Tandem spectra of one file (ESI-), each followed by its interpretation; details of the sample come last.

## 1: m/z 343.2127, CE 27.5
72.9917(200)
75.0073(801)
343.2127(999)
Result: Likely formula C18H32O6 ([M-H]-, ion C18H31O6-).

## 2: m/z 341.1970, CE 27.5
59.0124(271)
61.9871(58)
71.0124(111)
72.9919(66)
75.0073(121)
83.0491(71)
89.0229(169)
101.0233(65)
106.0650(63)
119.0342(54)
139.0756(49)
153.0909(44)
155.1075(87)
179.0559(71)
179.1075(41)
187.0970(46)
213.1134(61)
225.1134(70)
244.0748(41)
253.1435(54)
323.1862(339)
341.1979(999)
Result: Ion formula C18H29O6-; adduct and structure open.

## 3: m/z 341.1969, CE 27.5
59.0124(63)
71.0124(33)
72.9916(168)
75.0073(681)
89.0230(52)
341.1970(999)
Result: Likely formula C18H30O6 ([M-H]-, ion C18H29O6-).

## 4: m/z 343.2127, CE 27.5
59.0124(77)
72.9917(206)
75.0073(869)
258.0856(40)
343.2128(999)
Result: Likely formula C18H32O6 ([M-H]-, ion C18H31O6-).

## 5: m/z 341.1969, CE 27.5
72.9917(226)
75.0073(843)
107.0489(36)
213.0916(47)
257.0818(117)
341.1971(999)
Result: Likely formula C18H30O6 ([M-H]-, ion C18H29O6-).

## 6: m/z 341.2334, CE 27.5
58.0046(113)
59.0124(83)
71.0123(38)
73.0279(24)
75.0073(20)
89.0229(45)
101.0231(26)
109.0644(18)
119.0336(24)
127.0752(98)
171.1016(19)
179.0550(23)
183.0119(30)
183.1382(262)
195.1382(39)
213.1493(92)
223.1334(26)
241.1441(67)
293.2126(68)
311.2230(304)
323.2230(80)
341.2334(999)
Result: Likely formula C19H34O5 ([M-H]-, ion C19H33O5-).

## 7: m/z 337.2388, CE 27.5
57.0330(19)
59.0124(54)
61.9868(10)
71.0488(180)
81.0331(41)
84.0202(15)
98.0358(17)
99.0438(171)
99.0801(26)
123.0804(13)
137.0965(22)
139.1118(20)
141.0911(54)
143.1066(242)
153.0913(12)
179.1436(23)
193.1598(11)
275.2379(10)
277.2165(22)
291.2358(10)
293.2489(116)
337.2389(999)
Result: Tentative composition C20H33O4-.

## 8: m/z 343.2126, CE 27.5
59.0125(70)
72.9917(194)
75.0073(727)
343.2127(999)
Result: Likely formula C18H32O6 ([M-H]-, ion C18H31O6-).

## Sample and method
Source given for the study: Marchantia polymorpha
Acquired on: Q Exactive
Data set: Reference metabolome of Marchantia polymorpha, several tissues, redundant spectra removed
